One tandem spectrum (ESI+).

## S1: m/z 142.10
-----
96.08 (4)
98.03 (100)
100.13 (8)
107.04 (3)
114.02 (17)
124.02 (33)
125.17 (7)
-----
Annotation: Ion formula C6H12N3O+; adduct and structure open. This scan alone may not settle the call. Eluted at 12.7 min. Energy setting: 35.

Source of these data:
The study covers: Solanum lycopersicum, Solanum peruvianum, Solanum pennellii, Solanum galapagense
Instrument: LTQ-FT (Thermo Fisher Scientific)
Sample: tissue: fruit; organism: Solanum lycopersicum; cultivar: Micro-Tom
Title: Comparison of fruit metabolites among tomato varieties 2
